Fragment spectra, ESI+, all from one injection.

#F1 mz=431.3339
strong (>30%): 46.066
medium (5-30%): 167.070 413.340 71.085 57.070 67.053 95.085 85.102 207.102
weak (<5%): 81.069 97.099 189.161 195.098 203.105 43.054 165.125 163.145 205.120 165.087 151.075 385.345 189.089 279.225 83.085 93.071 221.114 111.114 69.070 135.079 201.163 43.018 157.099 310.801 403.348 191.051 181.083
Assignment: Fragments with one fitting formula: 167.070 C9H11O3+, 95.085 C7H11+, 71.085 C5H11+, 57.070 C4H9+.

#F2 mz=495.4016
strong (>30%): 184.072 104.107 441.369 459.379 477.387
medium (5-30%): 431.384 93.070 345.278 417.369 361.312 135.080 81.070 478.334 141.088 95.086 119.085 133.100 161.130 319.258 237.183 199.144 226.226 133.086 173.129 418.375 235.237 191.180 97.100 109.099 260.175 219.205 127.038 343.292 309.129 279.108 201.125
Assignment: Losses from the precursor: 2 H2O to 459.379, 3 H2O to 441.369. Fragments with one fitting formula: 173.129 C8H17N2O2+, 135.080 C9H11O+, 104.107 C5H14NO+, 93.070 C7H9+, 81.070 C6H9+. Often a marker: 104.107 (choline); isomers are possible.

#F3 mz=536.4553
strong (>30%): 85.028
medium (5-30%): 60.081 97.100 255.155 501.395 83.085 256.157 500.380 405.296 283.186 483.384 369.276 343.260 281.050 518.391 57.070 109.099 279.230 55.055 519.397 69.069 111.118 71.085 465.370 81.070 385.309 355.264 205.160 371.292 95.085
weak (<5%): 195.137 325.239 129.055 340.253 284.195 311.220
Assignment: Fragments with one fitting formula: 85.028 C4H5O2+, 83.085 C6H11+, 81.070 C6H9+, 71.085 C5H11+, 60.081 C3H10N+, 57.070 C4H9+. Often a marker: 85.028 (the acylcarnitine marker); isomers are possible.

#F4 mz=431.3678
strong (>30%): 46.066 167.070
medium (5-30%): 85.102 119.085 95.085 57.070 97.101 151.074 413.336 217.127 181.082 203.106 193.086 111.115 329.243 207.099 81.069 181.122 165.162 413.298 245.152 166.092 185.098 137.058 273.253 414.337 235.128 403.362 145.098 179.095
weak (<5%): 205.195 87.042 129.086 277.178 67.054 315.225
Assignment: Fragments with one fitting formula: 167.070 C9H11O3+, 119.085 C9H11+, 97.101 C7H13+, 95.085 C7H11+, 81.069 C6H9+, 57.070 C4H9+.

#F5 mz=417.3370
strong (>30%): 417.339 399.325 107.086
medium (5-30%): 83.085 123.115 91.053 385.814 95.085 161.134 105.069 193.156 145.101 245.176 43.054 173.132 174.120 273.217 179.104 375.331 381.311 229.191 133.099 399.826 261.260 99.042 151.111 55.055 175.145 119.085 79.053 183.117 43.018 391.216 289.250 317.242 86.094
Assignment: Losses from the precursor: H2O to 399.325. Fragments with one fitting formula: 173.132 C13H17+, 151.111 C10H15O+, 145.101 C11H13+, 119.085 C9H11+, 83.085 C6H11+, 43.054 C3H7+, 43.018 C2H3O+.

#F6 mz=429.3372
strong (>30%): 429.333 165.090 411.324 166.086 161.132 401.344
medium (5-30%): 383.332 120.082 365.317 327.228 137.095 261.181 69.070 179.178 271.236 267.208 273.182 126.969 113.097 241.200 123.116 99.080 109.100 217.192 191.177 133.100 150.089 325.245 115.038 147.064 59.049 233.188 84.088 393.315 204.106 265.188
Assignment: Losses from the precursor: 2 H2O to 393.315, CH2O2 to 383.332. Fragments with one fitting formula: 161.132 C12H17+, 137.095 C9H13O+, 99.080 C6H11O+, 69.070 C5H9+, 59.049 C3H7O+.

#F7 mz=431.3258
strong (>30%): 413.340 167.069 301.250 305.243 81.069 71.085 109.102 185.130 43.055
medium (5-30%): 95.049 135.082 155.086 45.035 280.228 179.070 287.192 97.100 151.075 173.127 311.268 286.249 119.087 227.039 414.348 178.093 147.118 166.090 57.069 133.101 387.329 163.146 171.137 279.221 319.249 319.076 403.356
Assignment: Fragments with one fitting formula: 151.075 C9H11O2+, 133.101 C10H13+, 95.049 C6H7O+, 81.069 C6H9+, 71.085 C5H11+.

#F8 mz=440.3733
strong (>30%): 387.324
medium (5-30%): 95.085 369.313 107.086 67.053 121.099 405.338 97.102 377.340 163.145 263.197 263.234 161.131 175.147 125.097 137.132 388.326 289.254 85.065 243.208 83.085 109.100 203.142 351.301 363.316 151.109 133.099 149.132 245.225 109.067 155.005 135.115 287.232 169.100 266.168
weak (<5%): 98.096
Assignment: Likely formula C26H46O4 ([M+NH4]+, ion C26H50NO4+).

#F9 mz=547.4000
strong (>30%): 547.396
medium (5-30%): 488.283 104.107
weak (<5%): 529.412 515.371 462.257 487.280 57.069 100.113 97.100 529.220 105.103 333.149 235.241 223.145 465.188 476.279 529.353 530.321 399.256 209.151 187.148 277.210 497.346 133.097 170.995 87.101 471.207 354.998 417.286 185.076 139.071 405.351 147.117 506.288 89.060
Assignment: Fragments with one fitting formula: 133.097 C5H13N2O2+, 104.107 C5H14NO+, 89.060 C4H9O2+. Often a marker: 104.107 (choline); isomers are possible.

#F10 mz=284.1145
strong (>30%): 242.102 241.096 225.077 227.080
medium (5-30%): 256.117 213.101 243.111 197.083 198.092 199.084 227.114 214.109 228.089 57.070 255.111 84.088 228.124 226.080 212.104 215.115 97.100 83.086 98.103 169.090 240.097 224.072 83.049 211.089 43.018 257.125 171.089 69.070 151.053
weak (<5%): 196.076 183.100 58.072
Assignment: Fragments with one fitting formula: 83.049 C5H7O+, 69.070 C5H9+, 43.018 C2H3O+.

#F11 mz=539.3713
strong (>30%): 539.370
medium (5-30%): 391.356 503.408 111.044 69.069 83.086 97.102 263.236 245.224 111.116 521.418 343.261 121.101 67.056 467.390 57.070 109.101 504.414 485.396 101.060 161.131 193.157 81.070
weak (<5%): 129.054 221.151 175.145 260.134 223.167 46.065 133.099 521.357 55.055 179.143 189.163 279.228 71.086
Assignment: Fragments with one fitting formula: 129.054 C6H9O3+, 121.101 C9H13+, 111.116 C8H15+, 111.044 C6H7O2+, 109.101 C8H13+, 101.060 C5H9O2+, 83.086 C6H11+, 81.070 C6H9+, 71.086 C5H11+, 69.069 C5H9+, 57.070 C4H9+, 46.065 C2H8N+.

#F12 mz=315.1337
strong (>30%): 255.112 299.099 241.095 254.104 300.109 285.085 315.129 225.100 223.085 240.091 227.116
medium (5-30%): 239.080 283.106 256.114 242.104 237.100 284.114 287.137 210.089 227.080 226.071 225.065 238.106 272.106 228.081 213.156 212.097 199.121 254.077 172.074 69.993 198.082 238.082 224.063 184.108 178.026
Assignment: Likely formula C17H18N2O4 ([M+H]+, ion C17H19N2O4+).

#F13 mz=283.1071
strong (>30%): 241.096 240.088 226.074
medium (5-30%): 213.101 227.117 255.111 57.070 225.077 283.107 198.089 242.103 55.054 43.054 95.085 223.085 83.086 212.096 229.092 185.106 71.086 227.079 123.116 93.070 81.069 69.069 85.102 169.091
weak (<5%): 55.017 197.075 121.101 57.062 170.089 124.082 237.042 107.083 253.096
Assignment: Formula candidates: C16H15N2O3+ 0.25. Losses from the precursor: CO to 255.111, C2H2O to 241.096, C2H4O2 to 223.085. Fragments with one fitting formula: 95.085 C7H11+, 81.069 C6H9+, 71.086 C5H11+, 69.069 C5H9+, 57.070 C4H9+, 55.054 C4H7+, 43.054 C3H7+.

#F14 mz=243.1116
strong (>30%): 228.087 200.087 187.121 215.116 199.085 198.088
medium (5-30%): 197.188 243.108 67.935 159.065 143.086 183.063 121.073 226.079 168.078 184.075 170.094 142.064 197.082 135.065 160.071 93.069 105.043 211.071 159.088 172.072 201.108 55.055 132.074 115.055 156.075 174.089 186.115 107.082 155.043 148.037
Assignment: Losses from the precursor: CO to 215.116. Fragments with one fitting formula: 135.065 C5H11O4+, 107.082 C3H11N2O2+.

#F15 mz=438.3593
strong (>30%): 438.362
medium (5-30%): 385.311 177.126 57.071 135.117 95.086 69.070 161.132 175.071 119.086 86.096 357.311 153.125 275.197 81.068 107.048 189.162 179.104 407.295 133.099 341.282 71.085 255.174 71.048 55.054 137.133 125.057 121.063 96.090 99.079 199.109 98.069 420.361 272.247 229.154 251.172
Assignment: Fragments with one fitting formula: 161.132 C12H17+, 137.133 C10H17+, 135.117 C10H15+, 95.086 C7H11+, 71.085 C5H11+, 55.054 C4H7+.

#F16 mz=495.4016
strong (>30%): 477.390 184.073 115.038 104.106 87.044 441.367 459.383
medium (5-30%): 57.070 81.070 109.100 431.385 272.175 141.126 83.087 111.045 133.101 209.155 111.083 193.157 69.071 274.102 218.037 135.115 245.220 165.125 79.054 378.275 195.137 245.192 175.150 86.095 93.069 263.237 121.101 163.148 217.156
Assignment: Losses from the precursor: H2O to 477.390, CH2O2 + H2O to 431.385. Fragments with one fitting formula: 163.148 C12H19+, 133.101 C10H13+, 121.101 C9H13+, 115.038 C5H7O3+, 104.106 C5H14NO+, 93.069 C7H9+, 81.070 C6H9+, 79.054 C6H7+, 57.070 C4H9+. Often a marker: 104.106 (choline); isomers are possible.

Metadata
Species: Homo sapiens
Mass spectrometer: 6545 Q-TOF LC/MS
Dataset: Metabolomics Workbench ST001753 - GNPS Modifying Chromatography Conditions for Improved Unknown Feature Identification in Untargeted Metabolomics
